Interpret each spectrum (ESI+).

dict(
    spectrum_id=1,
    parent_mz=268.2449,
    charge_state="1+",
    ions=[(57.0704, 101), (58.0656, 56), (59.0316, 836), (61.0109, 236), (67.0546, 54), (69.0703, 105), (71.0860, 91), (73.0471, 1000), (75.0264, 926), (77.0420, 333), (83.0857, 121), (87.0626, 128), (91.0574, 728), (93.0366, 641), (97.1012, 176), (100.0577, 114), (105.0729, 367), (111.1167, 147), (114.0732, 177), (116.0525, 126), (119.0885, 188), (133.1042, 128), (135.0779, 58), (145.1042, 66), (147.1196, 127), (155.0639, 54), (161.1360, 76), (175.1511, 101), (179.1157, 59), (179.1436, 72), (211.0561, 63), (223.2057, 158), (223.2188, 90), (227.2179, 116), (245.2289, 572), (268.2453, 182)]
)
Small ions: 67.0546 C5H7+. Observed at 1051 s.

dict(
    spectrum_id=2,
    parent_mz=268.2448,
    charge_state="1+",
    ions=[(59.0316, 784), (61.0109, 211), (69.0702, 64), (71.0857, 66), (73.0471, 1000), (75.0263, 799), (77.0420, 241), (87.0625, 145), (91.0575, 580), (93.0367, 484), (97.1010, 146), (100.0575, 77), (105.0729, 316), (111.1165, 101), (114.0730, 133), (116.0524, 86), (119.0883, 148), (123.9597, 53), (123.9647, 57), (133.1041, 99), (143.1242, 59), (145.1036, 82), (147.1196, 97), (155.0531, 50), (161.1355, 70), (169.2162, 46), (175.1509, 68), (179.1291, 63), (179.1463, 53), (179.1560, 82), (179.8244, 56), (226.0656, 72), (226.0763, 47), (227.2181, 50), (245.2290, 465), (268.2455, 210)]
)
No confident match or formula. Observed at 1049 s.

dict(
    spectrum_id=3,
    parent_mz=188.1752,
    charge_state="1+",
    ions=[(58.0656, 125, "C3H8N+"), (72.0811, 1000, "C4H10N+"), (100.0755, 648, "C5H10NO+ (C4H12N2 lost)"), (114.0912, 142, "C6H12NO+ (C3H10N2 lost)"), (117.1021, 69, "C5H13N2O+ (C4H9N lost)"), (124.0437, 48), (128.0953, 49), (159.0465, 71), (169.2202, 54), (171.1490, 409, "C9H19N2O+ (NH3 lost)"), (179.1104, 51), (179.1275, 60), (179.1361, 71), (179.1495, 72), (179.1573, 99), (179.8407, 53), (188.1752, 466, "C9H22N3O+ (precursor)")]
)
[M+H]+ of C9H21N3O; best candidate, uncertain: N1-Acetylspermidine, CC(=O)NCCCNCCCCN. Likely class: Carboximidic acids and derivatives. (p = 0.51). Observed at 1056 s.
Chance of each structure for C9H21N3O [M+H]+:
  N1-Acetylspermidine, CC(=O)NCCCNCCCCN 51%
  none of these 49%

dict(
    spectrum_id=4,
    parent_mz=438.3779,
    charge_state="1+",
    ions=[(50.9067, 57), (77.0412, 56), (79.0591, 69), (89.0598, 726), (102.9084, 66), (102.9449, 65), (133.0857, 373), (179.0872, 88), (179.1170, 104), (179.1430, 98, "C12H19O+"), (225.2265, 139), (239.1483, 1000, "C10H23O6+"), (251.9834, 58), (304.0517, 102), (421.3516, 139, "C23H49O6+ (NH3 lost)"), (438.3797, 72, "C23H52NO6+ (precursor)")]
)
Likely formula C23H48O6 ([M+NH4]+, ion C23H52NO6+). Likely class: Organooxygen compounds. (p = 0.89). Observed at 1058 s.
Chance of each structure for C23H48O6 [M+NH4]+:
  2-[2-[2-[2-(2-tridecoxyethoxy)ethoxy]ethoxy]ethoxy]ethanol, CCCCCCCCCCCCCOCCOCCOCCOCCOCCO 15%
  CCCCCCCCCCCC(C)OCCOCCOCCOCCOCCO (in silico) 5%
  none of these 80%

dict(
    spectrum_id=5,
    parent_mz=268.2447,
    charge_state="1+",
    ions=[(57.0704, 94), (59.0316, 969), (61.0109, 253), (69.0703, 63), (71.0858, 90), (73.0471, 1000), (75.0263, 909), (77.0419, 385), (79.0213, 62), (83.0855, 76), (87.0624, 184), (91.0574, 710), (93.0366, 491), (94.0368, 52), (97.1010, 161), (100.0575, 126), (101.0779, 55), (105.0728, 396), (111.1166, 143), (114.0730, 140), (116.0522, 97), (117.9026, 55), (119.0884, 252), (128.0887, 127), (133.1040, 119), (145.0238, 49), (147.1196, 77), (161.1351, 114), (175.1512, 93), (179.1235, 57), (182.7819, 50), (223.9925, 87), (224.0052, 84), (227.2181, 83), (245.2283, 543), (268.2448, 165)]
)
No annotation. Observed at 1061 s.

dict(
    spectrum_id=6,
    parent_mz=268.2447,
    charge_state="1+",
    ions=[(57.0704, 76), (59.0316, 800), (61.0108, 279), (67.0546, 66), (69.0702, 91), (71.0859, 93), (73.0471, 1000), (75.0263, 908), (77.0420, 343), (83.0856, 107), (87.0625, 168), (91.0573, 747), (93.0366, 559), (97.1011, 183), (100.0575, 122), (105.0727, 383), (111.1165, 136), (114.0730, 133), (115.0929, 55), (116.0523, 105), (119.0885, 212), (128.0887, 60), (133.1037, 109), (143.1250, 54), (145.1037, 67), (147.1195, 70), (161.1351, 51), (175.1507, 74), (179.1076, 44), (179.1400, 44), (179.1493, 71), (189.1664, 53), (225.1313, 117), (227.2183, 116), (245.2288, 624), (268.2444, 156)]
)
No confident match or formula. Observed at 1057 s.

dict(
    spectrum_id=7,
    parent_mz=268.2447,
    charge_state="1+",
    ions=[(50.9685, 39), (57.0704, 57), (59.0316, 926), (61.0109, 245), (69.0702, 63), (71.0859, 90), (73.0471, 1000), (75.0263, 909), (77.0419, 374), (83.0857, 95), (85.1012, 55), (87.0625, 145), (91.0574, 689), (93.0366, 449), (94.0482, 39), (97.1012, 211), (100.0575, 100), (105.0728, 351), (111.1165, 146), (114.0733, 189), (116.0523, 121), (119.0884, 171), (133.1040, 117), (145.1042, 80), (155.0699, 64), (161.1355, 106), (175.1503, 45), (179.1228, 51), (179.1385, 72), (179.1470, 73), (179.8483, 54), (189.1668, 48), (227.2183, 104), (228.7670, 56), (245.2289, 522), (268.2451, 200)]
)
Unassigned. Observed at 1063 s.

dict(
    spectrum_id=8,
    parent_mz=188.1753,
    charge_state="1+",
    ions=[(58.0657, 53, "C3H8N+"), (72.0367, 41), (72.0811, 1000, "C4H10N+"), (75.9781, 47), (100.0757, 560, "C5H10NO+ (C4H12N2 lost)"), (114.0912, 155, "C6H12NO+ (C3H10N2 lost)"), (117.1019, 89, "C5H13N2O+ (C4H9N lost)"), (131.1178, 59, "C6H15N2O+ (C3H7N lost)"), (134.0495, 51), (137.8509, 54), (153.9943, 51), (155.0598, 73), (171.1487, 363, "C9H19N2O+ (NH3 lost)"), (179.1234, 96), (179.1474, 63), (179.1578, 71), (188.1751, 489, "C9H22N3O+ (precursor)")]
)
[M+H]+ of C9H21N3O; best candidate, uncertain: N1-Acetylspermidine, CC(=O)NCCCNCCCCN. Likely class: Carboximidic acids and derivatives. (p = 0.52). Observed at 1049 s.
Chance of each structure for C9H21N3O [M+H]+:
  N1-Acetylspermidine, CC(=O)NCCCNCCCCN 52%
  none of these 48%

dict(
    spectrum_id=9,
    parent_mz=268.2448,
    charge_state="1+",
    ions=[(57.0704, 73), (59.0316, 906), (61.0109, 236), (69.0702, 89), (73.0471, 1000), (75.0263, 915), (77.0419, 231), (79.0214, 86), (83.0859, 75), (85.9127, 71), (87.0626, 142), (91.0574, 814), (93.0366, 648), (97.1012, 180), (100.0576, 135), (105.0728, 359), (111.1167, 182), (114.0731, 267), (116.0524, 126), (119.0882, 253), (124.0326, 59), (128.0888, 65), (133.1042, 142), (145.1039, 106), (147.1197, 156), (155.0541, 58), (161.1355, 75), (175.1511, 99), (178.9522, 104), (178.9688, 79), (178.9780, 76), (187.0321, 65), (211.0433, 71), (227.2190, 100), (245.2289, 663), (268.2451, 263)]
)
No annotation. Observed at 1053 s.

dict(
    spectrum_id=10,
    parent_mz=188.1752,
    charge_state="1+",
    ions=[(52.9251, 53), (58.0656, 99, "C3H8N+"), (72.0811, 1000, "C4H10N+"), (75.9791, 72), (76.0478, 53), (100.0755, 741, "C5H10NO+ (C4H12N2 lost)"), (114.0912, 209, "C6H12NO+ (C3H10N2 lost)"), (117.1020, 166, "C5H13N2O+ (C4H9N lost)"), (123.9500, 68), (135.9868, 63), (171.1488, 719, "C9H19N2O+ (NH3 lost)"), (179.1483, 75), (179.1569, 91), (188.1748, 436, "C9H22N3O+ (precursor)")]
)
Likely N8-Acetylspermidine, CC(=O)NCCCCNCCCN or a close isomer (C9H21N3O, [M+H]+). Likely class: Carboximidic acids and derivatives. (p = 0.71). Observed at 1061 s.
Chance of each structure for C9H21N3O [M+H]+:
  N1-Acetylspermidine, CC(=O)NCCCNCCCCN 30%
  N8-Acetylspermidine, CC(=O)NCCCCNCCCN 6%
  none of these 64%

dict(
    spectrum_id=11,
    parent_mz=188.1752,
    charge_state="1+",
    ions=[(58.0656, 72, "C3H8N+"), (59.9772, 57), (68.9204, 47), (72.0811, 1000, "C4H10N+"), (94.0775, 46), (95.1114, 51), (100.0756, 551, "C5H10NO+ (C4H12N2 lost)"), (106.8793, 57), (112.1117, 78, "C7H14N+ (C2H8N2O lost)"), (114.0911, 113, "C6H12NO+ (C3H10N2 lost)"), (117.1024, 72, "C5H13N2O+ (C4H9N lost)"), (124.0161, 56), (124.0214, 55), (135.0831, 57), (171.1487, 468, "C9H19N2O+ (NH3 lost)"), (179.1262, 62), (179.1343, 110), (179.1573, 70), (179.1662, 76), (179.8444, 54), (188.1753, 375, "C9H22N3O+ (precursor)")]
)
[M+H]+ of C9H21N3O; best candidate, uncertain: N1-Acetylspermidine, CC(=O)NCCCNCCCCN. Likely class: Carboximidic acids and derivatives. (p = 0.51). Observed at 1052 s.
Chance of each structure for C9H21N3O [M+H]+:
  N1-Acetylspermidine, CC(=O)NCCCNCCCCN 51%
  none of these 49%

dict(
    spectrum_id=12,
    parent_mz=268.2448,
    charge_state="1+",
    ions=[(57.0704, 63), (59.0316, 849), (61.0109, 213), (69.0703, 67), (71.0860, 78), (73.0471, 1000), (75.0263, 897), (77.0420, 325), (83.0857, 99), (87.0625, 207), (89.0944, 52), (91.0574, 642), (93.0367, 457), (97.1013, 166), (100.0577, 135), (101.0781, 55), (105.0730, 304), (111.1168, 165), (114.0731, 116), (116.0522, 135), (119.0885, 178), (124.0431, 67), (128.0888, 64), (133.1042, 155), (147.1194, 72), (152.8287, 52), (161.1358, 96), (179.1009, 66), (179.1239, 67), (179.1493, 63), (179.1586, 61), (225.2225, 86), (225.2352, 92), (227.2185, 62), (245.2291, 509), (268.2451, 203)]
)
Not annotated. Observed at 1055 s.

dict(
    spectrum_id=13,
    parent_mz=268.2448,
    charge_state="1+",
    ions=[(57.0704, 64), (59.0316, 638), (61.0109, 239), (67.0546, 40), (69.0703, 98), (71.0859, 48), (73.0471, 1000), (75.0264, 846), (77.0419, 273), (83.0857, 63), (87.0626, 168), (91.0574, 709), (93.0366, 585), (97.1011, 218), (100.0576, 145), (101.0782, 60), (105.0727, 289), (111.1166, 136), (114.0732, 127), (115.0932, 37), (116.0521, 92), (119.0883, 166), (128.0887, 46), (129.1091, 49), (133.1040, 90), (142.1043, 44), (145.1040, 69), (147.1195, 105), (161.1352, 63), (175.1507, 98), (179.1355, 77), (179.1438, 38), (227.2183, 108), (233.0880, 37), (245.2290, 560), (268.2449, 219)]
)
Unknown. Observed at 1059 s.

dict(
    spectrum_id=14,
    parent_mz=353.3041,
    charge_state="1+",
    ions=[(55.0548, 202, "C4H7+"), (57.0340, 73, "C3H5O+"), (57.0703, 121, "C4H9+"), (67.0546, 106, "C5H7+"), (69.0702, 302, "C5H9+"), (71.0858, 67, "C5H11+"), (81.0701, 194, "C6H9+"), (83.0857, 238, "C6H11+"), (85.1011, 29, "C6H13+"), (90.0837, 29), (93.0698, 38, "C7H9+"), (95.0856, 221, "C7H11+"), (97.1012, 126, "C7H13+"), (109.1010, 107, "C8H13+"), (111.1165, 48, "C8H15+"), (121.1007, 74, "C9H13+"), (123.1165, 38, "C9H15+"), (149.1320, 30, "C11H17+"), (179.0992, 31), (179.1421, 40, "C12H19O+"), (179.1508, 38), (273.0537, 29), (304.0462, 74), (329.1638, 27), (353.3041, 1000, "C22H41O3+ (precursor)")]
)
Likely the lipid MG 19:1 (C22H42O4, [M+H-H2O]+). (p = 0.83). Observed at 1055 s.

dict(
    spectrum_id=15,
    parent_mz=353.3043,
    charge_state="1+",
    ions=[(55.0548, 204, "C4H7+"), (57.0339, 40, "C3H5O+"), (57.0705, 160, "C4H9+"), (61.9041, 35), (67.0547, 88, "C5H7+"), (68.9184, 49), (69.0703, 335, "C5H9+"), (71.0858, 69, "C5H11+"), (81.0702, 232, "C6H9+"), (83.0856, 238, "C6H11+"), (87.8814, 44), (95.0855, 224, "C7H11+"), (97.1012, 186, "C7H13+"), (109.1009, 132, "C8H13+"), (111.1166, 44, "C8H15+"), (121.1011, 101, "C9H13+"), (124.0153, 64), (124.0259, 60), (163.1471, 45, "C12H19+"), (179.1129, 58), (179.1397, 54), (179.1536, 43), (179.1621, 74), (179.1716, 47), (304.0544, 66), (353.3039, 1000, "C22H41O3+ (precursor)")]
)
Likely the lipid MG 19:1 (C22H42O4, [M+H-H2O]+). (p = 0.81). Observed at 1052 s.

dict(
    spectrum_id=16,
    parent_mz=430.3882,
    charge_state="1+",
    ions=[(58.0122, 32), (68.9157, 32), (70.9144, 33), (169.2096, 47), (179.1096, 51), (179.1171, 55), (311.2935, 1000, "C20H39O2+"), (313.7671, 38), (430.3878, 829, "C25H52NO4+ (precursor)")]
)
Tentative composition C25H52NO4+. (p = 0.61). Observed at 1053 s.

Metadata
Sample: run type: pooled QC; method: positive ionization, MS/MS, C18 HPLC-HRMS
Study: Comparative metabolomics with Metaboseek reveals functions of peroxisomal alpha-oxidation in C. elegans
Keywords: metabolomics, C. elegans, alpha-oxidation, beta-oxidation, peroxisome, comparative
